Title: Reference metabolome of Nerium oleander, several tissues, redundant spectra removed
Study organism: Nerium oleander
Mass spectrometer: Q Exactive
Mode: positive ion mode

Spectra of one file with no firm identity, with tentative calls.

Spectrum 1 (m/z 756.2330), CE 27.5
207.0800[14.6] C15H11O+
221.0588[28.2] C15H9O2+
223.0745[11.3] C15H11O2+
231.0279[10.3] C12H7O5+
235.0745[19.1] C16H11O2+
249.0537[32.1] C16H9O3+
251.0695[11.5] C16H11O3+
253.0850[21.2] C16H13O3+
277.0482[13.5]
279.0644[16.7] C17H11O4+
281.0795[26.6]
295.0590[100.0] C17H11O5+
307.0590[12.1] C18H11O5+
323.0539[24.3] C18H11O6+
339.0852[36.8] C19H15O6+
341.0640[15.5] C18H13O7+
357.0956[56.1] C19H17O7+
515.1167[10.7] C25H23O12+
-> Likely formula C33H38O19 ([M+NH4]+, ion C33H42NO19+).

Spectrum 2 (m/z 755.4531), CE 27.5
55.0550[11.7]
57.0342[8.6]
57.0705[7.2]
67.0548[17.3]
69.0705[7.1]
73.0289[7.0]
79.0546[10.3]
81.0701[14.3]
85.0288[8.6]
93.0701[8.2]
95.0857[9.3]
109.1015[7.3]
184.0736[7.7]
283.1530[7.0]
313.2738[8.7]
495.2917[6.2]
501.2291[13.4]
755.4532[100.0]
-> Fragments with one fitting formula: 109.1015 C8H13+, 95.0857 C7H11+, 93.0701 C7H9+, 85.0288 C4H5O2+, 81.0701 C6H9+, 79.0546 C6H7+, 73.0289 C3H5O2+.

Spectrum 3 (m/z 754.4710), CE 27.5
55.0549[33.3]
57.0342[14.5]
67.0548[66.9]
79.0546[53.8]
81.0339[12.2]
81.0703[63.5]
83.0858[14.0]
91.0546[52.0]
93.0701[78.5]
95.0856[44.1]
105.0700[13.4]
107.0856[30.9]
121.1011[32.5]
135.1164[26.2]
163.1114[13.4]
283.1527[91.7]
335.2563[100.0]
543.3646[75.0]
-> Fragments with one fitting formula: 163.1114 C11H15O+, 135.1164 C10H15+, 121.1011 C9H13+, 107.0856 C8H11+, 105.0700 C8H9+, 95.0856 C7H11+, 93.0701 C7H9+, 91.0546 C7H7+, 83.0858 C6H11+, 81.0703 C6H9+, 81.0339 C5H5O+, 79.0546 C6H7+.
